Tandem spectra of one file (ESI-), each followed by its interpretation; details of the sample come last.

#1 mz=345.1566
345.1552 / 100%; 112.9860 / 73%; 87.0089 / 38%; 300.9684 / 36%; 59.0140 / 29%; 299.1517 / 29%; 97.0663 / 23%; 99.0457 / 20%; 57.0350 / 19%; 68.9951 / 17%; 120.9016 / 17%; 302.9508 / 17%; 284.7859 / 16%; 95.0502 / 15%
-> Tentative composition C16H25O8-. The call may need more than this one scan. Eluted at 11.6 min. Collision energy 28.

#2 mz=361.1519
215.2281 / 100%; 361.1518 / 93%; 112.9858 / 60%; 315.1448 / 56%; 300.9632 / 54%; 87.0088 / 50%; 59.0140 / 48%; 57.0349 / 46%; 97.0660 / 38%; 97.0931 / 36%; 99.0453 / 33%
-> Tentative composition C16H25O9-. Another ion of the same compound would help confirm this. (p = 0.61). Eluted at 11.6 min. Collision energy 28.
Fragment ions: m/z 57.0349 C3H5O-; m/z 59.0140 C2H3O2-; m/z 87.0088 C3H3O3-; m/z 97.0660 C6H9O-; m/z 99.0453 C5H7O2-; m/z 315.1448 C15H23O7- (loss of CH2O2); m/z 361.1518 C16H25O9- (precursor)

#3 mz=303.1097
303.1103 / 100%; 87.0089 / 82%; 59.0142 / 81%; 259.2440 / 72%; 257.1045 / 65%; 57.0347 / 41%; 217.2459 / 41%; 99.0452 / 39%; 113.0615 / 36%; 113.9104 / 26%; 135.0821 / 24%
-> Tentative composition C13H19O8-. Another ion of the same compound would help confirm this. (p = 0.84) The spectrum may be mixed. Eluted at 11.6 min. Collision energy 28.
Fragment ions: m/z 57.0347 C3H5O-; m/z 59.0142 C2H3O2-; m/z 87.0089 C3H3O3-; m/z 99.0452 C5H7O2-; m/z 113.0615 C6H9O2- (loss of C7H10O6); m/z 135.0821 C9H11O- (loss of C4H8O7); m/z 303.1103 C13H19O8- (precursor)

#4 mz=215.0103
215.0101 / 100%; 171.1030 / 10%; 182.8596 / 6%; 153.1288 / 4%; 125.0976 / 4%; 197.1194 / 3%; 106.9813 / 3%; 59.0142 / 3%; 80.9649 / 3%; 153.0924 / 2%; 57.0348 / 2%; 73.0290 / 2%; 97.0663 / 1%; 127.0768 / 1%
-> Low-mass fragments fit 73.0290 C3H5O2-, 59.0142 C2H3O2-, 57.0348 C3H5O-. The spectrum may be mixed. Eluted at 11.8 min. Collision energy 28.

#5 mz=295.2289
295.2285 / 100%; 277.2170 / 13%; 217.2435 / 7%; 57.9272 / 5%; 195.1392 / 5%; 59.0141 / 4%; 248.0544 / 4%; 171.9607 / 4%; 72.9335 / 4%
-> The ion is C18H31O3-. Eluted at 11.8 min. Collision energy 28.

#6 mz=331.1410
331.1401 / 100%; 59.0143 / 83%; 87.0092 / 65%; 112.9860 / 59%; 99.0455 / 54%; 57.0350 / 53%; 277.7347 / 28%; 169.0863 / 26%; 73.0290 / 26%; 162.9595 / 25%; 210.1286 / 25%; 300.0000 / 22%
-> Tentative composition C15H23O8-. A better scan would help confirm this. (p = 0.69) The spectrum may be mixed. Eluted at 11.8 min. Collision energy 28.
Fragment ions: m/z 57.0350 C3H5O-; m/z 59.0143 C2H3O2-; m/z 73.0290 C3H5O2-; m/z 87.0092 C3H3O3-; m/z 99.0455 C5H7O2-; m/z 169.0863 C9H13O3- (loss of C6H10O5); m/z 331.1401 C15H23O8- (precursor)

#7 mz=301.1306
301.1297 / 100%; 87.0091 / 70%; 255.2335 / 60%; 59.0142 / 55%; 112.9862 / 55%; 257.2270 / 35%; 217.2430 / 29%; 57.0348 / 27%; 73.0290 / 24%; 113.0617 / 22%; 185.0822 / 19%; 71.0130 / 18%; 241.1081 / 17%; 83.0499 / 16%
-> Low-mass fragments fit 87.0091 C3H3O3-, 73.0290 C3H5O2-, 59.0142 C2H3O2-, 57.0348 C3H5O-. The spectrum may be mixed. Eluted at 12.0 min. Collision energy 28.

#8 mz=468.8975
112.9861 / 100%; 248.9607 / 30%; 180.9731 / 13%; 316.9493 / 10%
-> Probably not a sample metabolite as such: salt cluster ion, C7H3O10F6Na3K-. (p = 0.67). Eluted at 12.2 min. Collision energy 28.

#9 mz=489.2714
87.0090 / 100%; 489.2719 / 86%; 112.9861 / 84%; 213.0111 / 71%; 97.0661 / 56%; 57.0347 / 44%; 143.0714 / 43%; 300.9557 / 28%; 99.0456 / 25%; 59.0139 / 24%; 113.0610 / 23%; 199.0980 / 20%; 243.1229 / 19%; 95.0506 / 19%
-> Tentative composition C24H41O10-. The call may need more than this one scan. (p = 0.68) The spectrum may be mixed. Eluted at 12.2 min. Collision energy 28.
Fragment ions: m/z 57.0347 C3H5O-; m/z 59.0139 C2H3O2-; m/z 87.0090 C3H3O3-; m/z 95.0506 C6H7O-; m/z 97.0661 C6H9O-; m/z 99.0456 C5H7O2-; m/z 113.0610 C6H9O2-; m/z 143.0714 C7H11O3-; m/z 199.0980 C10H15O4-; m/z 489.2719 C24H41O10- (precursor)

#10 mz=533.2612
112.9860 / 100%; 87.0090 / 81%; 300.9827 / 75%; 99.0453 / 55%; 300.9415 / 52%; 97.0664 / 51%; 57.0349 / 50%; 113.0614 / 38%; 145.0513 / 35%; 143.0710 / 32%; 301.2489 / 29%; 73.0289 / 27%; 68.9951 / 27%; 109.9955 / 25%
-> Low-mass fragments fit 113.0614 C6H9O2-, 99.0453 C5H7O2-, 97.0664 C6H9O-, 87.0090 C3H3O3-, 57.0349 C3H5O-. The spectrum may be mixed. Eluted at 12.2 min. Collision energy 28.

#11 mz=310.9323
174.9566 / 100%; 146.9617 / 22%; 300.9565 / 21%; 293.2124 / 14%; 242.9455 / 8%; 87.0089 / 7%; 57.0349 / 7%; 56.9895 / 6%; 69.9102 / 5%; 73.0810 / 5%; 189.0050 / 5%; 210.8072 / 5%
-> Reads as inorganic or metal-containing ion. (p = 0.80) The spectrum may be mixed. Eluted at 12.3 min. Collision energy 28.

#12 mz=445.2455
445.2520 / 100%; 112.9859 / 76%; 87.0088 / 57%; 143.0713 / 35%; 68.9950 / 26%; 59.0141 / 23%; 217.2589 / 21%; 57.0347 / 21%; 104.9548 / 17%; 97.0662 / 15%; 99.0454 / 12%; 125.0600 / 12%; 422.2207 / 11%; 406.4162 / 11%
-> Low-mass fragments fit 143.0713 C7H11O3-, 99.0454 C5H7O2-, 97.0662 C6H9O-, 87.0088 C3H3O3-, 59.0141 C2H3O2-, 57.0347 C3H5O-. The spectrum may be mixed. Eluted at 12.3 min. Collision energy 28.

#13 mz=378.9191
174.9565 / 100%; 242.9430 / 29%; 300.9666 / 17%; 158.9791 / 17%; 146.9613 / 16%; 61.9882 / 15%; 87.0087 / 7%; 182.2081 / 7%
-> Reads as inorganic or metal-containing ion. (p = 0.80) The spectrum may be mixed. Eluted at 12.4 min. Collision energy 28.

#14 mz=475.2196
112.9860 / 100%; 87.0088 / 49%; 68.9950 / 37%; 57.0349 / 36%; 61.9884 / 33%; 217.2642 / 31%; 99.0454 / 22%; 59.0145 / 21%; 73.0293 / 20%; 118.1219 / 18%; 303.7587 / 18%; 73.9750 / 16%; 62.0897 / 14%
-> Low-mass fragments fit 99.0454 C5H7O2-, 87.0088 C3H3O3-, 73.0293 C3H5O2-, 59.0145 C2H3O2-, 57.0349 C3H5O-. The spectrum may be mixed. Eluted at 12.4 min. Collision energy 28.

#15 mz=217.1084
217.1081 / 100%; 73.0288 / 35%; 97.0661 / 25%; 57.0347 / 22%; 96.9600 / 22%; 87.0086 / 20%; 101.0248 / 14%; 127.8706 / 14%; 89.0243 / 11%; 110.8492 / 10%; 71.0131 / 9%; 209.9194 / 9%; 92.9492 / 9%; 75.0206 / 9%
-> Tentative composition C10H17O5-. The call may need more than this one scan. (p = 0.84). Eluted at 12.5 min. Collision energy 28.
Fragment ions: m/z 57.0347 C3H5O- (loss of C7H12O4); m/z 71.0131 C3H3O2- (loss of C7H14O3); m/z 73.0288 C3H5O2- (loss of C7H12O3); m/z 87.0086 C3H3O3- (loss of C7H14O2); m/z 89.0243 C3H5O3- (loss of C7H12O2); m/z 97.0661 C6H9O- (loss of C4H8O4); m/z 101.0248 C4H5O3- (loss of C6H12O2); m/z 217.1081 C10H17O5- (precursor)

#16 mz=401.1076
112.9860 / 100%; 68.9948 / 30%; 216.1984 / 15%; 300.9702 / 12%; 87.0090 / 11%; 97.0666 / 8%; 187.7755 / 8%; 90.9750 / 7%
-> Tentative composition C15H20F3O9-. Another ion of the same compound would help confirm this. (p = 0.64) The spectrum may be mixed. Eluted at 12.6 min. Collision energy 28.
Fragment ions: m/z 87.0090 C3H3O3-; m/z 97.0666 C6H9O-; m/z 112.9860 C2F3O2-

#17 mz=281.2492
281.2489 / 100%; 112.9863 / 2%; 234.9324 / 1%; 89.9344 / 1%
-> The ion is C18H33O2-. Eluted at 12.7 min. Collision energy 28.

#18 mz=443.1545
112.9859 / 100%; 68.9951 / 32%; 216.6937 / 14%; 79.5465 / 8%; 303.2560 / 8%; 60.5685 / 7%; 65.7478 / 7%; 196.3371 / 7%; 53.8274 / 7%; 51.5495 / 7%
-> Tentative composition C18H28NaO11-. Another ion of the same compound would help confirm this. (p = 0.65). Eluted at 12.8 min. Collision energy 28.
Fragment ions: m/z 68.9951 CH2NaO2-; m/z 112.9859 C2H2NaO4-

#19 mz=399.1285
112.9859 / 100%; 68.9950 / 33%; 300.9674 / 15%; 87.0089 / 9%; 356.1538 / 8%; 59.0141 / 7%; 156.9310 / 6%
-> Low-mass fragments fit 87.0089 C3H3O3-, 59.0141 C2H3O2-. The spectrum may be mixed. Eluted at 12.8 min. Collision energy 28.

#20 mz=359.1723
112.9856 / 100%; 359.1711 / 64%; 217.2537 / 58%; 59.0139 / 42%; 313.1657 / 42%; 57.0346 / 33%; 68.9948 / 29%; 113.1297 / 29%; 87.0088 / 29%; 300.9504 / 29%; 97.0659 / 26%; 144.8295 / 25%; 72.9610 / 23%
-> Precursor loses CH2O2 to 313.1657. Low-mass fragments fit 97.0659 C6H9O-, 87.0088 C3H3O3-, 59.0139 C2H3O2-, 57.0346 C3H5O-. Eluted at 13.0 min. Collision energy 28.

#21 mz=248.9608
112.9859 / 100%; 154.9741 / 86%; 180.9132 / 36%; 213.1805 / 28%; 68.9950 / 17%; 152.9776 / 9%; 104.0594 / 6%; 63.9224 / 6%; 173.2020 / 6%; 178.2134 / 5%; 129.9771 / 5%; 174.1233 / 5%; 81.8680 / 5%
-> Reads as inorganic or metal-containing ion. (p = 0.80). Eluted at 13.1 min. Collision energy 28.

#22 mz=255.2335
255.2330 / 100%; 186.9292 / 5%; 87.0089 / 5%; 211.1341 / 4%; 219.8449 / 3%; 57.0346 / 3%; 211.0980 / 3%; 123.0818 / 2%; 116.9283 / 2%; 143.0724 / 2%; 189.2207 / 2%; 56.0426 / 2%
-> Tentative composition C16H31O2-. Possibly formed in the source. Eluted at 13.1 min. Collision energy 28.

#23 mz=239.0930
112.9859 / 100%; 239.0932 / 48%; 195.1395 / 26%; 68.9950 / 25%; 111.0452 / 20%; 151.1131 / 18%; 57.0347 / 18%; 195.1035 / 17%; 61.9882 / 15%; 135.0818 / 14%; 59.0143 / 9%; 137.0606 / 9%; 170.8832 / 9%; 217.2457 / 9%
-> The ion is C12H15O5-. Another ion of the same compound would help confirm this. The spectrum may be mixed. Eluted at 13.2 min. Collision energy 28.

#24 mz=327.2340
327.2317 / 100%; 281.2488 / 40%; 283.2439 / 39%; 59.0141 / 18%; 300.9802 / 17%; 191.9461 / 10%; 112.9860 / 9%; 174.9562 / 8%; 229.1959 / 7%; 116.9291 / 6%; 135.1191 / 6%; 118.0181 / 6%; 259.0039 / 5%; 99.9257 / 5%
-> The ion is C22H31O2-. A better scan would help confirm this. Eluted at 13.7 min. Collision energy 28.

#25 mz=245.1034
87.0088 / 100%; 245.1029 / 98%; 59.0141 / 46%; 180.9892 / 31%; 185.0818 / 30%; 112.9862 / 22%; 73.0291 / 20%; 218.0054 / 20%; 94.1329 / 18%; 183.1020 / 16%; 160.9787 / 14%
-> Tentative composition C11H17O6-. A better scan would help confirm this. (p = 0.89). Eluted at 13.7 min. Collision energy 28.
Fragment ions: m/z 59.0141 C2H3O2- (loss of C9H14O4); m/z 73.0291 C3H5O2- (loss of C8H12O4); m/z 87.0088 C3H3O3- (loss of C8H14O3); m/z 183.1020 C10H15O3- (loss of CH2O3); m/z 185.0818 C9H13O4- (loss of C2H4O2); m/z 245.1029 C11H17O6- (precursor)

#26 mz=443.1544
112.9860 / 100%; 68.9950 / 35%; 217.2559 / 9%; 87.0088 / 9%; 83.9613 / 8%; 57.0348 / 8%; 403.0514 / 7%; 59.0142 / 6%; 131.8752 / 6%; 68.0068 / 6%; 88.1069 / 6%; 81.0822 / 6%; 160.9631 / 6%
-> Low-mass fragments fit 87.0088 C3H3O3-, 59.0142 C2H3O2-, 57.0348 C3H5O-. Eluted at 13.8 min. Collision energy 28.

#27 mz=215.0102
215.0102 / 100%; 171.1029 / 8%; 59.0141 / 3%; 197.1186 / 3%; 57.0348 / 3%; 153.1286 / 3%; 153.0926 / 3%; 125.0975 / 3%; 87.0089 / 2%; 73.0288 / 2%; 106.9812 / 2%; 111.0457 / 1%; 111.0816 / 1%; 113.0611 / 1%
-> Low-mass fragments fit 111.0457 C6H7O2-, 87.0089 C3H3O3-, 59.0141 C2H3O2-, 57.0348 C3H5O-. The spectrum may be mixed. Eluted at 14.0 min. Collision energy 28.

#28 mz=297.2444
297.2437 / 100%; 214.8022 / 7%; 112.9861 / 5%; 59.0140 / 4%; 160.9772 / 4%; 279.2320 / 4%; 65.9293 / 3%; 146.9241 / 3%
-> Tentative composition C18H33O3-. Eluted at 14.0 min. Collision energy 28.

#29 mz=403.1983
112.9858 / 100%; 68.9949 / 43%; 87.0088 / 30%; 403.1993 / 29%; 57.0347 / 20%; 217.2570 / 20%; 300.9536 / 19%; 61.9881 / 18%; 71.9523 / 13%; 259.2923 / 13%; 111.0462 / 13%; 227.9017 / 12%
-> Low-mass fragments fit 87.0088 C3H3O3-, 57.0347 C3H5O-. The spectrum may be mixed. Eluted at 14.1 min. Collision energy 28.

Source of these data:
Sample origin: Mus musculus
MS platform: Thermo Q Exactive HF hybrid Orbitrap
Medium: standard chow diet
Material: liver
Title: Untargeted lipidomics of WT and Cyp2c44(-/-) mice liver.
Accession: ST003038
